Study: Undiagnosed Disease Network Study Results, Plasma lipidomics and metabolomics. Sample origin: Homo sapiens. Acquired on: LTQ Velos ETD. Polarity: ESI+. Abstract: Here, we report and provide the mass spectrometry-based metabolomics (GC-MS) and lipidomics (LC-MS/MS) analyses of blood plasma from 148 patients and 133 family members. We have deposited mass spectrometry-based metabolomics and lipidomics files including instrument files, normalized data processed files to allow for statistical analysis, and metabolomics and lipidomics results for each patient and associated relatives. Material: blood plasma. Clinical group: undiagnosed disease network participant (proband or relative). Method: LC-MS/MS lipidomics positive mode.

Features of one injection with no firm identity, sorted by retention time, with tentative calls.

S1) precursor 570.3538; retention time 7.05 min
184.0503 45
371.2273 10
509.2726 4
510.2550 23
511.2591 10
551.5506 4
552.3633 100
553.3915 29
Tentative composition C30H53NO7P+. A better scan would help confirm this. Some main peaks are unassigned, so the spectrum may be mixed.

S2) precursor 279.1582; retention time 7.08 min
95.0851 4
107.0830 1
109.1006 3
123.1167 2
136.0888 1
137.1319 2
149.0231 100 C8H5O3+
208.2064 1
227.1469 1
[M+H]+ of C16H22O4; a weak lead is Dibutyl phthalate, CCCCOC(=O)c1ccccc1C(=O)OCCCC or something close to it.
Possible structures for C16H22O4 [M+H]+ (probability): 0.52 Dibutyl phthalate, CCCCOC(=O)c1ccccc1C(=O)OCCCC; 0.07 Diisobutyl phthalate, CC(C)COC(=O)c1ccccc1C(=O)OCC(C)C; 0.05 MEHP, CCCCC(CC)COC(=O)c1ccccc1C(=O)O; 0.36 not listed

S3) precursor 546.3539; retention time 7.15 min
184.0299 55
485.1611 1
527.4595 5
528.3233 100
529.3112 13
Tentative composition C28H53NO7P+. A better scan would help confirm this.

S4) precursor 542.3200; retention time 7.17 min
104.1068 37 C5H14NO+
146.9817 12 C2H5NaO4P+
337.2736 6 C21H37O3+
359.2568 1
483.2475 100 C23H41NaO7P+
500.3222 2
Ion C26H50NNaO7P+, likely [M+Na]+ of C26H50NO7P; structure open.

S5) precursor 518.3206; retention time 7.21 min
104.1068 2
145.0680 2
146.9817 100 C2H5NaO4P+
147.0462 1
239.2368 1
257.2471 2
313.2734 67 C19H37O3+
335.2553 3
459.2478 99 C21H41NaO7P+
518.3217 21 precursor
A weak lead: LPC 16:0, C24H50NO7P, [M+Na]+.

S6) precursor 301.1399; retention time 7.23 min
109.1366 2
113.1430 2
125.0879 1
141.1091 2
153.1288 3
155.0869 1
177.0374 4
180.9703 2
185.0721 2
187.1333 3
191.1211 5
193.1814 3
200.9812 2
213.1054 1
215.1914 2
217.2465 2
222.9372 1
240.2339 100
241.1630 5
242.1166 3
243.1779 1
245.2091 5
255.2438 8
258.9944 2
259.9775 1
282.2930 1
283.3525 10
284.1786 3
The ion is C16H22NaO4+. This ion alone may not settle the call.

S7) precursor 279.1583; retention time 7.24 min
90.1113 1
95.0855 2
109.1010 2
137.1317 1
139.0492 1
140.0707 1
149.0232 100 C8H5O3+
153.1909 1
205.8653 1
261.2241 1
[M+H]+ of C16H22O4; a weak lead is Dibutyl phthalate, CCCCOC(=O)c1ccccc1C(=O)OCCCC or something close to it. Likely class: Benzene and substituted derivatives.
Possible structures for C16H22O4 [M+H]+ (probability): 0.52 Dibutyl phthalate, CCCCOC(=O)c1ccccc1C(=O)OCCCC; 0.07 Diisobutyl phthalate, CC(C)COC(=O)c1ccccc1C(=O)OCC(C)C; 0.05 MEHP, CCCCC(CC)COC(=O)c1ccccc1C(=O)O; 0.36 not listed

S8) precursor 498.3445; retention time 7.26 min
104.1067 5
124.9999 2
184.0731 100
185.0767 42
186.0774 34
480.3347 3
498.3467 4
Tentative composition C24H51NO7P+. The selected precursor is its M+2 isotope peak.

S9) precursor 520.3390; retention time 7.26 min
104.1068 38 C5H14NO+
124.9996 1
146.9817 15
147.9852 2
148.9860 3
184.0731 100 C5H15NO4P+
258.1103 2
313.2732 3
314.2772 4
315.2798 6
337.2744 2
460.2515 5
461.2542 12
502.3293 8 C26H49NO6P+
520.3381 21 precursor
A weak lead: LPC 18:2, C26H50NO7P, [M+H]+.

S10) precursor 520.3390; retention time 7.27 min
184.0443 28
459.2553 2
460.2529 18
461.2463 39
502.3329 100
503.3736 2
The ion is C26H51NO7P+. A better scan would help confirm this.

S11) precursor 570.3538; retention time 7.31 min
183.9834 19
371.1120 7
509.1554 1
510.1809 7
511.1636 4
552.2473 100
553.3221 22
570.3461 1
The ion is C30H53NO7P+. A better scan would help confirm this. Some main peaks are unassigned, so the spectrum may be mixed.

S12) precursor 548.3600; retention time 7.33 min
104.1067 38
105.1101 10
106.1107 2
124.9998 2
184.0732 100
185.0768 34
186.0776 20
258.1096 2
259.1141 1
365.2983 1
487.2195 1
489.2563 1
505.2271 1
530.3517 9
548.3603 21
A weak lead: LPC 20:3, C28H52NO7P, [M+H]+. The selected precursor is its M+2 isotope peak.

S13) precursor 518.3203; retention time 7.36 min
104.1067 8 C5H14NO+
146.9817 89 C2H5NaO4P+
239.2369 1
257.2475 1
313.2733 59 C19H37O3+
335.2556 3
459.2476 100 C21H41NaO7P+
518.3220 20 precursor
A weak lead: LPC 16:0, C24H50NO7P, [M+Na]+.

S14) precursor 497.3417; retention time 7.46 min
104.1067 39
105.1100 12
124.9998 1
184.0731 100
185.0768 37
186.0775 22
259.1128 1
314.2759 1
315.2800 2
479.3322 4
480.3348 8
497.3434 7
The ion is C24H51NO7P+. The selected precursor is its M+1 isotope peak.

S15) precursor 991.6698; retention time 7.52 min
478.3024 19 C26H42N2O6+•
496.2966 100 C30H43NO3P+
510.2997 7 C34H40NO3+
599.3848 28 C29H61O8P2+
932.5406 1
The ion is C48H101N2O14P2+. A better scan would help confirm this.

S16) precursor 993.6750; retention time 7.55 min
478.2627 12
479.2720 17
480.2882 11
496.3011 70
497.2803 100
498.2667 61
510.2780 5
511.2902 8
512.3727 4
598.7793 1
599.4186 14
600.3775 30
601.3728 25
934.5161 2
Tentative composition C48H101N2O14P2+. The selected precursor is its M+2 isotope peak.

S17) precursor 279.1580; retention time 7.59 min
95.0853 6 C7H11+
112.9215 1
116.8542 1
123.1163 2
137.1325 3
147.9067 1
149.0231 100 C8H5O3+
158.9293 1
160.1593 1
178.8155 1
241.7306 1
[M+H]+ of C16H22O4; a weak lead is Dibutyl phthalate, CCCCOC(=O)c1ccccc1C(=O)OCCCC or something close to it.
Possible structures for C16H22O4 [M+H]+ (probability): 0.52 Dibutyl phthalate, CCCCOC(=O)c1ccccc1C(=O)OCCCC; 0.07 Diisobutyl phthalate, CC(C)COC(=O)c1ccccc1C(=O)OCC(C)C; 0.05 MEHP, CCCCC(CC)COC(=O)c1ccccc1C(=O)O; 0.36 not listed

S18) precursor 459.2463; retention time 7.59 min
146.9816 23 C2H5NaO4P+
176.9917 1
257.2477 1
313.2732 18 C19H37O3+
335.2564 1
415.2210 3 C19H37NaO6P+
459.2474 100 precursor
[M+Na]+ of C21H41O7P; a weak lead is C=COP(=O)(O)OCC(O)COC(=O)CCCCCCCCCCCCCCC or something close to it. Likely class: Glycerophospholipids.
Possible structures for C21H41O7P [M+Na]+ (probability): 0.25 C=COP(=O)(O)OCC(O)COC(=O)CCCCCCCCCCCCCCC; 0.10 CCCCCCCCCCCCCCCC(=O)OCC(O)COP1(=O)OCCO1 (in silico); 0.65 not listed

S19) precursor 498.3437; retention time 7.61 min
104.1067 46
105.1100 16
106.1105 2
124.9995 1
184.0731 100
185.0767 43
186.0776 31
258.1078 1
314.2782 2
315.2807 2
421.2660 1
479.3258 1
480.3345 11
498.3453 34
Mass differences fit H2O to 480.3345. By mass alone: 104.1067 C5H14NO+. Often a marker: 104.1067 (choline); isomers are possible.
